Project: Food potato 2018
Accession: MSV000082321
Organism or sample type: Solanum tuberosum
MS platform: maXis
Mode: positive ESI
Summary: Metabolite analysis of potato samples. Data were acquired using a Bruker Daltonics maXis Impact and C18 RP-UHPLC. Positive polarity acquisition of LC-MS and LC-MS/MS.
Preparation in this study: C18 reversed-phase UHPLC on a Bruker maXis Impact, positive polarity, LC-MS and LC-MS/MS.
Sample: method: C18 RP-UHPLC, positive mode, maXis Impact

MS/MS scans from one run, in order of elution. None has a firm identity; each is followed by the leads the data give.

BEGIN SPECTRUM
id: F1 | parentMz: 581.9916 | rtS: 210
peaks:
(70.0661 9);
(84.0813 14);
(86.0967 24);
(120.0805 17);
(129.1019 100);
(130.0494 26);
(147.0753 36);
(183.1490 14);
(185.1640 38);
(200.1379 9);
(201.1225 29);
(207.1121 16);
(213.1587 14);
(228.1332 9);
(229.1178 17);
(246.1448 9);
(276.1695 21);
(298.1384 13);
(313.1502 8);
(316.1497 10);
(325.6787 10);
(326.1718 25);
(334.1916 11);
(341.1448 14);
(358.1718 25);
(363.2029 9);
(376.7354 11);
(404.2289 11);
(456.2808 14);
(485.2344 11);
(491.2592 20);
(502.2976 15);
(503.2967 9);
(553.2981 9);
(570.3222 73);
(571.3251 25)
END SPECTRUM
Fragments with one fitting formula: 147.0753 C5H11N2O3+, 130.0494 C5H8NO3+, 120.0805 C8H10N+, 86.0967 C5H12N+, 84.0813 C5H10N+, 70.0661 C4H8N+. Commonly read as 120.0805 (phenylalanine immonium), 86.0967 (leucine or isoleucine immonium), though other structures fit. Formula: undetermined. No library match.

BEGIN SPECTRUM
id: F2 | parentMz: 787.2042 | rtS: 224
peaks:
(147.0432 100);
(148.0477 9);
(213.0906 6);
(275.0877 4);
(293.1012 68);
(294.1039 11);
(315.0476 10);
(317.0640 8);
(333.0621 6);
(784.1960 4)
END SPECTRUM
C37H39O19+; most likely C37H38O19 as [M+H]+. No structure assigned. Estimated probability 0.72.
Annotated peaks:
147.0432 = C9H7O2+
213.0906 = C14H13O2+
293.1012 = C15H17O6+
315.0476 = C16H11O7+
317.0640 = C16H13O7+
333.0621 = C16H13O8+

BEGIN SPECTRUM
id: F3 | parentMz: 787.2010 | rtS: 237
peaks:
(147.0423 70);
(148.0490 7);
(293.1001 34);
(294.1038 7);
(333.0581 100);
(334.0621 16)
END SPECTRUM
Best ion formula, uncertain: C37H39O19+. This scan alone may not settle the call. Estimated probability 0.84.
Annotated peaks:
293.1001 = C15H17O6+
333.0581 = C16H13O8+

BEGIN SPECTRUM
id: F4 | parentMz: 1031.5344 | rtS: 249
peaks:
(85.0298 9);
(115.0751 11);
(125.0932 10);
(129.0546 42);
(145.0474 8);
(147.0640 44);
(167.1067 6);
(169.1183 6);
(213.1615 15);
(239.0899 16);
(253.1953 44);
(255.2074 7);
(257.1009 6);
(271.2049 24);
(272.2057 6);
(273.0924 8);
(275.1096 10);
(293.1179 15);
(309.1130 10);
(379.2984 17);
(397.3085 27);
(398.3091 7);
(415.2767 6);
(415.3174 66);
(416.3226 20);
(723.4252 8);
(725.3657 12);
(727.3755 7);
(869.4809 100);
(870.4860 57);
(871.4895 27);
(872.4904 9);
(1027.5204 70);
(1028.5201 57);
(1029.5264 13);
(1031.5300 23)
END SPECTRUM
The ion is C51H83O21+. Likely class: Steroids and steroid derivatives. Estimated probability 1.00.
Annotated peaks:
115.0751 = C6H11O2+
129.0546 = C6H9O3+
147.0640 = C6H11O4+
167.1067 = C10H15O2+
239.0899 = C12H15O5+
253.1953 = C19H25+
257.1009 = C12H17O6+
271.2049 = C19H27O+
273.0924 = C19H13O2+
293.1179 = C19H17O3+
309.1130 = C19H17O4+
379.2984 = C27H39O+
397.3085 = C27H41O2+
415.3174 = C27H43O3+
723.4252 = C39H63O12+
727.3755 = C33H59O17+
870.4860 = C41H74O19+•

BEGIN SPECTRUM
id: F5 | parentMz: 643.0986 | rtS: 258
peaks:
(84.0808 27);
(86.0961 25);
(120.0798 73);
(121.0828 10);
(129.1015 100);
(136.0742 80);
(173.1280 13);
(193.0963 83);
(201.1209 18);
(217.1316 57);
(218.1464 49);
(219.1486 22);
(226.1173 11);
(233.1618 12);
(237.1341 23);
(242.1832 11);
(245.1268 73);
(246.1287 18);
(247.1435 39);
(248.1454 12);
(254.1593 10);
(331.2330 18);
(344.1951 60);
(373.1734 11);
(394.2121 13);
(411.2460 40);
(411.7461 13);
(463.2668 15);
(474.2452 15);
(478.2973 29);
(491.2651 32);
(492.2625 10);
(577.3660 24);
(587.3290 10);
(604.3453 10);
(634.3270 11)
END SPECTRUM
Fragments with one fitting formula: 86.0961 C5H12N+, 84.0808 C5H10N+. Commonly read as 86.0961 (leucine or isoleucine immonium), 84.0808 (lysine or pipecolate immonium), though other structures fit. Formula: undetermined. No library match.

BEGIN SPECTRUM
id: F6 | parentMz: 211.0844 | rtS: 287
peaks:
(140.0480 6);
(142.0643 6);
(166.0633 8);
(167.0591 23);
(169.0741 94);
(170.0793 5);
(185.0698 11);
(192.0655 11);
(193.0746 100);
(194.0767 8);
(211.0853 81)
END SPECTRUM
Precursor loses H2O to 193.0746, C2H2O to 169.0741. Formula candidates: C11H12N2NaO+ (89% of fragment height). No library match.

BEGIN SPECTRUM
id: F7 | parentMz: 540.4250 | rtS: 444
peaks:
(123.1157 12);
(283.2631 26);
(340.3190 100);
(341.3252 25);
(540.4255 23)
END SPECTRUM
C31H58NO6+; most likely C31H57NO6 as [M+H]+. No structure assigned. Likely class: Fatty Acyls. Estimated probability 0.81.
Structure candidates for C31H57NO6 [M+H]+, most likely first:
0.23 CCCCCCCCCCCCCCCC(=O)OCCN1C(C)(C)CC(OC(=O)CCC(=O)O)CC1(C)C (in silico)
0.77 not listed
Annotated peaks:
123.1157 = C9H15+
283.2631 = C18H35O2+
340.3190 = C21H42NO2+
540.4255 = C31H58NO6+ (precursor)

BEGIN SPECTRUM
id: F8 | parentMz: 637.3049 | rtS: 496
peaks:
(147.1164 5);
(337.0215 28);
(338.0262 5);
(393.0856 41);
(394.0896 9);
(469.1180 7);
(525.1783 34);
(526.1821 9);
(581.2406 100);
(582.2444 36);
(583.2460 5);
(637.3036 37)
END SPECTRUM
Best ion formula, uncertain: C33H51O8P2+. Estimated probability 0.58.
Structure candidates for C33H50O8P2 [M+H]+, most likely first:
0.47 CC(C)(C)c1ccc(OP2(=O)OCC3(CO2)COP(=O)(Oc2ccc(C(C)(C)C)cc2C(C)(C)C)OC3)c(C(C)(C)C)c1
0.53 not listed
Annotated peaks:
147.1164 = C11H15+
393.0856 = C15H23O8P2+
469.1180 = C21H27O8P2+
525.1783 = C25H35O8P2+
581.2406 = C29H43O8P2+ (C4H8 lost)
637.3036 = C33H51O8P2+ (precursor)

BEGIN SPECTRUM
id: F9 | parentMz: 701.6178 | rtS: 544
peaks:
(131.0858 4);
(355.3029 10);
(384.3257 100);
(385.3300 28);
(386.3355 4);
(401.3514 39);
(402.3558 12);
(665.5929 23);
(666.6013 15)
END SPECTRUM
Best ion formula, uncertain: C44H81N2O4+. Likely class: Fatty Acyls. Estimated probability 0.67.
Structure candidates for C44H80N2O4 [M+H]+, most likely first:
0.28 CCCCCCC(O)CCCCCCCCCCC(=O)NCc1cccc(CNC(=O)CCCCCCCCCCC(O)CCCCCC)c1
0.17 CCCCCCC(O)CCCCCCCCCCC(=O)NCc1ccc(CNC(=O)CCCCCCCCCCC(O)CCCCCC)cc1
0.03 CCCCCCCC(O)CCCCCCCCCC(=O)NCc1cccc(CNC(=O)CCCCCCCCCC(O)CCCCCCC)c1
0.52 not listed
Annotated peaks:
131.0858 = C10H11+
384.3257 = C26H42NO+
401.3514 = C26H45N2O+
665.5929 = C44H77N2O2+ (2 H2O lost)
666.6013 = C44H78N2O2+•

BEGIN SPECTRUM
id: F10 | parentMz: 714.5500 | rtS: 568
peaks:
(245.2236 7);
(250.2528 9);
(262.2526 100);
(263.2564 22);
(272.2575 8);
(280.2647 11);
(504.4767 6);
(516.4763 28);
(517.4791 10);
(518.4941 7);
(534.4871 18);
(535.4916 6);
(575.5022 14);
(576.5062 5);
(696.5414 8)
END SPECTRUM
A weak lead: HexCer 34:2;O3, C40H75NO9, [M+H]+. Estimated probability 0.53.
Annotated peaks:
250.2528 = C17H32N+
262.2526 = C18H32N+
272.2575 = C16H34NO2+
280.2647 = C18H34NO+
504.4767 = C33H62NO2+
516.4763 = C34H62NO2+
518.4941 = C34H64NO2+
534.4871 = C34H64NO3+
575.5022 = C37H67O4+
696.5414 = C40H74NO8+ (H2O lost)

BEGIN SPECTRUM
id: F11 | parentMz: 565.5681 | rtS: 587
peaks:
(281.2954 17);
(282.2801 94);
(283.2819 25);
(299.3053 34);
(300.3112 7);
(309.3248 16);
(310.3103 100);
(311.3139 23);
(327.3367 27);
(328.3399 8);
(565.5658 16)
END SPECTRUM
[M+H]+ of C36H72N2O2; probably N-[2-(hexadecanoylamino)ethyl]octadecanamide, CCCCCCCCCCCCCCCCCC(=O)NCCNC(=O)CCCCCCCCCCCCCCC or a near isomer. Likely class: Fatty Acyls. Estimated probability 0.73.
Structure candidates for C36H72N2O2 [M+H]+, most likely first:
0.73 N-[2-(hexadecanoylamino)ethyl]octadecanamide, CCCCCCCCCCCCCCCCCC(=O)NCCNC(=O)CCCCCCCCCCCCCCC
0.27 not listed
Annotated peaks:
281.2954 = C18H37N2+
282.2801 = C18H36NO+
299.3053 = C18H39N2O+
309.3248 = C20H41N2+
310.3103 = C20H40NO+
327.3367 = C20H43N2O+
565.5658 = C36H73N2O2+ (precursor)

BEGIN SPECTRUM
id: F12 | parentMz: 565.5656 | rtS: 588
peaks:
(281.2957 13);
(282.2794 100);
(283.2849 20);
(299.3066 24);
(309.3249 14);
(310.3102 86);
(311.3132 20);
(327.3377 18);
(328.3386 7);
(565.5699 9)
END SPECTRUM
[M+H]+ of C36H72N2O2; probably N-[2-(hexadecanoylamino)ethyl]octadecanamide, CCCCCCCCCCCCCCCCCC(=O)NCCNC(=O)CCCCCCCCCCCCCCC or a near isomer. Likely class: Fatty Acyls. Estimated probability 0.73.
Structure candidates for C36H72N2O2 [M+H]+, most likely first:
0.73 N-[2-(hexadecanoylamino)ethyl]octadecanamide, CCCCCCCCCCCCCCCCCC(=O)NCCNC(=O)CCCCCCCCCCCCCCC
0.27 not listed
Annotated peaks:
281.2957 = C18H37N2+
282.2794 = C18H36NO+
299.3066 = C18H39N2O+
309.3249 = C20H41N2+
310.3102 = C20H40NO+
327.3377 = C20H43N2O+
565.5699 = C36H73N2O2+ (precursor)

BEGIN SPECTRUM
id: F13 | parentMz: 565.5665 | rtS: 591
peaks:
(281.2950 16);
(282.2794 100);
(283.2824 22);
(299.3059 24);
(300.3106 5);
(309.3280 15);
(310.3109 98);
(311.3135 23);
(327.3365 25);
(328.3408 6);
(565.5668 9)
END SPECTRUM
[M+H]+ of C36H72N2O2; probably N-[2-(hexadecanoylamino)ethyl]octadecanamide, CCCCCCCCCCCCCCCCCC(=O)NCCNC(=O)CCCCCCCCCCCCCCC or a near isomer. Likely class: Fatty Acyls. Estimated probability 0.73.
Structure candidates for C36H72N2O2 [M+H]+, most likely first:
0.73 N-[2-(hexadecanoylamino)ethyl]octadecanamide, CCCCCCCCCCCCCCCCCC(=O)NCCNC(=O)CCCCCCCCCCCCCCC
0.27 not listed
Annotated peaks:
281.2950 = C18H37N2+
282.2794 = C18H36NO+
299.3059 = C18H39N2O+
309.3280 = C20H41N2+
310.3109 = C20H40NO+
327.3365 = C20H43N2O+
565.5668 = C36H73N2O2+ (precursor)

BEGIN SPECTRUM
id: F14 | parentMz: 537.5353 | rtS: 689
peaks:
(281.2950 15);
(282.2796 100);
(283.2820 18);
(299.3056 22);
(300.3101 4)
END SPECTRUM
Tentatively N-[2-(hexadecanoylamino)ethyl]hexadecanamide, CCCCCCCCCCCCCCCC(=O)NCCNC(=O)CCCCCCCCCCCCCCC or a related isomer (C34H68N2O2, [M+H]+). Likely class: Fatty Acyls. Estimated probability 0.68.
Structure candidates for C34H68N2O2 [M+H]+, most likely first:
0.68 N-[2-(hexadecanoylamino)ethyl]hexadecanamide, CCCCCCCCCCCCCCCC(=O)NCCNC(=O)CCCCCCCCCCCCCCC
0.32 not listed
Annotated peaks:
281.2950 = C18H37N2+
282.2796 = C18H36NO+
299.3056 = C18H39N2O+

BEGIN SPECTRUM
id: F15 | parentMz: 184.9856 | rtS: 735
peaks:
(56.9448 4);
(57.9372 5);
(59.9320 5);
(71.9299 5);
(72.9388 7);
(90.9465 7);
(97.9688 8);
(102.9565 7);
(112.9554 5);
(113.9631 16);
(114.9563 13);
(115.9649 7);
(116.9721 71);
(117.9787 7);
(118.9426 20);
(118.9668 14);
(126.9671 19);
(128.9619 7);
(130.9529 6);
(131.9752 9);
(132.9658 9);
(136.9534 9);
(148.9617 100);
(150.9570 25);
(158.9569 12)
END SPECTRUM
Likely inorganic or metal-containing ion. Estimated probability 0.80.
